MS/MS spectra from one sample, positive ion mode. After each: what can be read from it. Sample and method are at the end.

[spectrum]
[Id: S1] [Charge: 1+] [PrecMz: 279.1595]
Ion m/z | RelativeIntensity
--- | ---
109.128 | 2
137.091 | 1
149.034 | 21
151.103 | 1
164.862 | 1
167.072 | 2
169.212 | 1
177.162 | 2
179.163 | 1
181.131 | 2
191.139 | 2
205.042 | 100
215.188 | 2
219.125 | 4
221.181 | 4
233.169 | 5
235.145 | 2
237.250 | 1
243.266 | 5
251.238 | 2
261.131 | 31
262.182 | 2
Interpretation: Composition C16H23O4+; not identified further. A better scan would help confirm this. Much of the strong signal is not assigned to this ion. Retention 2.1 min.

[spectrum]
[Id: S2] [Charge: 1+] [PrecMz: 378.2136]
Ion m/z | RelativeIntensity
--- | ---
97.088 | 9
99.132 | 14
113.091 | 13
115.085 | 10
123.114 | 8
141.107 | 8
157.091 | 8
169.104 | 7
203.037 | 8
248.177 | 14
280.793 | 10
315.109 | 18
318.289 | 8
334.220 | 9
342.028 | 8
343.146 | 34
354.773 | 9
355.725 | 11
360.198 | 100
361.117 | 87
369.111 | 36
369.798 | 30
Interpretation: Ion formula probably C17H32NO8+. A better scan would help confirm this. Much of the strong signal is not assigned to this ion. Retention 2.2 min.

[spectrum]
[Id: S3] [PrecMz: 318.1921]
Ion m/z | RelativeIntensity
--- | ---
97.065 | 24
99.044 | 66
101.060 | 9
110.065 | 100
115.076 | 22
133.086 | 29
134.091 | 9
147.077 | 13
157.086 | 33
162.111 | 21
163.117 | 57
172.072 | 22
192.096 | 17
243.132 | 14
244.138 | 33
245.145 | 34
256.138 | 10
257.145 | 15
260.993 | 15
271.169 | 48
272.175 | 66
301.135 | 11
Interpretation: Composition C15H28NO6+; not identified further. A better scan would help confirm this. Retention 2.2 min.

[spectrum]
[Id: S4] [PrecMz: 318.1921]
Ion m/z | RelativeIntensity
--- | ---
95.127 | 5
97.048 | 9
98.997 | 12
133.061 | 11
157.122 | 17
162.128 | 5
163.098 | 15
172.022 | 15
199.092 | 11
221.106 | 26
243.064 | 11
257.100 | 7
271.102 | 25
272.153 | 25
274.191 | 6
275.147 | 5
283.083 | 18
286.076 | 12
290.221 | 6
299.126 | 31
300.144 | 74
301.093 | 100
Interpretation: Ion formula probably C15H28NO6+. A better scan would help confirm this. Much of the strong signal is not assigned to this ion. Retention 2.2 min.

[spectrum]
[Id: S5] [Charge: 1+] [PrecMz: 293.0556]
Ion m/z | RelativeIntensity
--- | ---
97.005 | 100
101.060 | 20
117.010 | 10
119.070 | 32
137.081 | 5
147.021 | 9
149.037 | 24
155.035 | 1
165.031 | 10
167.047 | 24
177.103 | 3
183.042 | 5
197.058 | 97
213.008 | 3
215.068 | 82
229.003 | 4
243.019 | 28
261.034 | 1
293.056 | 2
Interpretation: Low-mass fragments fit 137.081 C5H13O4+, 119.070 C5H11O3+, 101.060 C5H9O2+. Tentative formulas, best first: C7H19O8P2+ (score 0.44, explains 95%); C12H15NaO5P+ (score 0.14, explains 95%). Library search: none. Retention 2.3 min.

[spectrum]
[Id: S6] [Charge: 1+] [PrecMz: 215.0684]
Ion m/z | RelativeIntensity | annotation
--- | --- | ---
97.005 | 100 | CH6O3P+
101.060 | 22 | C5H9O2+
119.070 | 40 | C5H11O3+ loss of CH5O3P
137.081 | 9 | 
165.032 | 6 | C5H10O4P+ loss of CH6O2
168.077 | 7 | 
215.069 | 12 | precursor
Interpretation: Ion formula probably C6H16O6P+. (p = 0.68). Retention 2.3 min.

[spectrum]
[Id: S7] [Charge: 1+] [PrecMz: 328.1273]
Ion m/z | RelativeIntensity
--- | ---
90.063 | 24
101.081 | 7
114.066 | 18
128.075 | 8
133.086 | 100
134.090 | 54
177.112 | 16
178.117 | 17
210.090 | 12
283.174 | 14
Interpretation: Low-mass fragments fit 133.086 C6H13O3+, 114.066 C4H8N3O+. No confident formula. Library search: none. Retention 2.4 min.

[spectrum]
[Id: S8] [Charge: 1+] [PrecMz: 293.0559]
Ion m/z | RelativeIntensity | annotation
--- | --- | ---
97.005 | 100 | CH6O3P+
101.060 | 19 | C5H9O2+
117.010 | 11 | 
119.070 | 30 | C5H11O3+
128.954 | 98 | 
137.081 | 4 | C5H13O4+
147.021 | 10 | C5H8O3P+
149.037 | 24 | C5H10O3P+
158.030 | 72 | 
161.032 | 2 | 
165.031 | 9 | C5H10O4P+
167.047 | 26 | C5H12O4P+
183.042 | 5 | C5H12O5P+
197.058 | 94 | C6H14O5P+ loss of CH5O3P
213.008 | 4 | C5H11O5P2+ loss of C2H8O3
215.068 | 88 | 
225.037 | 2 | 
229.003 | 4 | C5H11O6P2+ loss of C2H8O2
233.116 | 2 | 
243.019 | 26 | C6H13O6P2+ loss of CH6O2
246.138 | 2 | 
275.148 | 3 | 
Interpretation: Ion formula probably C7H19O8P2+. Another ion of the same compound would help confirm this. (p = 0.53). Retention 2.5 min.

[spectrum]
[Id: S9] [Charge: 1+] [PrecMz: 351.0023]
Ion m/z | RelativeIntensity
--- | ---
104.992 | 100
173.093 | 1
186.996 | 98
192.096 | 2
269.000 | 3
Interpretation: Reads as salt cluster ion (C8H12O8Na5+). (p = 0.97). Retention 2.5 min.

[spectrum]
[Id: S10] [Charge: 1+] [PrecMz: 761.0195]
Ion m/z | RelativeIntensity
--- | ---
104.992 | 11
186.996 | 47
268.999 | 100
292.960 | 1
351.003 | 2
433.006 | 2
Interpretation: Reads as salt cluster ion (C18H27O18Na10+). (p = 0.85). Retention 2.5 min.

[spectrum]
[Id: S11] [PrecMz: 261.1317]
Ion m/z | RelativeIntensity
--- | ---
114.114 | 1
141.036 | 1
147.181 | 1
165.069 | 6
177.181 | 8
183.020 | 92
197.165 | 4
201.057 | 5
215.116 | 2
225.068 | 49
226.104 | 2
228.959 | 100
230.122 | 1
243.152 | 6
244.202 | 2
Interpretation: Ion formula probably C10H22NaO6+. Another ion of the same compound would help confirm this. Much of the strong signal is not assigned to this ion. Retention 2.6 min.

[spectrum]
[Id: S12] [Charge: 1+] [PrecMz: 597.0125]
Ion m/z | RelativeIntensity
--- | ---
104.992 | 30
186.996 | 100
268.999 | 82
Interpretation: Reads as salt cluster ion (C14H21O14Na8+). (p = 0.94). Retention 2.7 min.

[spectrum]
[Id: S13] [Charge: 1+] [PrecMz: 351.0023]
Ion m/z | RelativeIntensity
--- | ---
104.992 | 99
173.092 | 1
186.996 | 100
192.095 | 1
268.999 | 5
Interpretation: Reads as salt cluster ion (C8H12O8Na5+). (p = 0.97). Retention 2.7 min.

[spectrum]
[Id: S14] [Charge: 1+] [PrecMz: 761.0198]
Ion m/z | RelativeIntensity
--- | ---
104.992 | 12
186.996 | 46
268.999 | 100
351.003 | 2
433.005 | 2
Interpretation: Reads as salt cluster ion (C18H27O18Na10+). (p = 0.85). Retention 2.7 min.

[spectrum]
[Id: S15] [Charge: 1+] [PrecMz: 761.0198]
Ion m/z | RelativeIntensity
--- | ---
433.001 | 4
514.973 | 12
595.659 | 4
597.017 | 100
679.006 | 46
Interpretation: Reads as salt cluster ion (C18H27O18Na10+). A better scan would help confirm this. (p = 0.84). Retention 2.7 min.

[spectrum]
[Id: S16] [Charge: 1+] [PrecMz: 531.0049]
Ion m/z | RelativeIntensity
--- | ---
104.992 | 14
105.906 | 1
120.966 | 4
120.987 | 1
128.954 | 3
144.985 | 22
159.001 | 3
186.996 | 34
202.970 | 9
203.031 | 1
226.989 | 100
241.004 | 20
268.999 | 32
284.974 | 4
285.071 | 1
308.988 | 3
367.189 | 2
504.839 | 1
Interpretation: Likely inorganic or metal-containing ion. A better scan would help confirm this. (p = 0.75). Retention 2.8 min.

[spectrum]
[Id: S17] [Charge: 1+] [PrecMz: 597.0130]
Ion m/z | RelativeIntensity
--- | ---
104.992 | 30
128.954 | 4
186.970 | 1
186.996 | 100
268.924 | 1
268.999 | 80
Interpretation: Reads as salt cluster ion (C14H21O14Na8+). (p = 0.94). Retention 2.8 min.

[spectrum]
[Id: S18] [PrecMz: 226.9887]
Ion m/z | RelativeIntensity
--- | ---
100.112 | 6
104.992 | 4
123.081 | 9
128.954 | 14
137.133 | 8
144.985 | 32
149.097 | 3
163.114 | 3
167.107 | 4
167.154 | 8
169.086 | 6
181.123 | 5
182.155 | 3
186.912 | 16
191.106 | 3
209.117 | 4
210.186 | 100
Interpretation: Reads as salt cluster ion (C4H7O5Na4+). A better scan would help confirm this. (p = 0.94). Retention 2.9 min.

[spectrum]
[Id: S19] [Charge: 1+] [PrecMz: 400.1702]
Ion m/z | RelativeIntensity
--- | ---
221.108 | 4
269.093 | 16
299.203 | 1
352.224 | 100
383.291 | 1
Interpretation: Ion formula probably C21H26N3O3S+. A better scan would help confirm this. Much of the strong signal is not assigned to this ion. Retention 2.9 min.

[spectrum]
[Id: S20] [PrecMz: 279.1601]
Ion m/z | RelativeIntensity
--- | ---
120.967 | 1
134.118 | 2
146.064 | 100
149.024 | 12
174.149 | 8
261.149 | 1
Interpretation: Ion formula probably C16H23O4+. A better scan would help confirm this. Retention 2.9 min.

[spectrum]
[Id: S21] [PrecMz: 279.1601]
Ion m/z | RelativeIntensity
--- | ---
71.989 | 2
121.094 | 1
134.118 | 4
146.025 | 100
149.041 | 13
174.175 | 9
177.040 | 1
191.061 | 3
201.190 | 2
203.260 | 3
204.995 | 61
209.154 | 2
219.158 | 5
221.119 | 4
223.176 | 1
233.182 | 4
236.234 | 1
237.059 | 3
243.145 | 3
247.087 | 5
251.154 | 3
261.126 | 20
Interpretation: Ion formula probably C16H23O4+. A better scan would help confirm this. Much of the strong signal is not assigned to this ion. Retention 2.9 min.

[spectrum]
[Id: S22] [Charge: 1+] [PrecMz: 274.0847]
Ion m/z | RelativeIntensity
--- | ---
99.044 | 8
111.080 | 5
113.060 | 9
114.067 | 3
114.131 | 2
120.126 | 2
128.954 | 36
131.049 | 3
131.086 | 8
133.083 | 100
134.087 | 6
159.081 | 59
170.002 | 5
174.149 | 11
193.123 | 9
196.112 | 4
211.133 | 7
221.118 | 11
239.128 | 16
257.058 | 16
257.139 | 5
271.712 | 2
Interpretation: Neutral losses: NH3 to 257.058. Low-mass fragments fit 131.086 C10H11+, 113.060 C6H9O2+, 99.044 C5H7O2+. No confident formula. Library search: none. Retention 3.0 min.

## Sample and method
Instrument: LTQ Velos ETD
Preparation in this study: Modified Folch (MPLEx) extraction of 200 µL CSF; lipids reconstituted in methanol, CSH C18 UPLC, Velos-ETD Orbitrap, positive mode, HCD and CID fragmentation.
Run type: pooled QC
Method: lipidomics LC-MS/MS positive mode
Dataset: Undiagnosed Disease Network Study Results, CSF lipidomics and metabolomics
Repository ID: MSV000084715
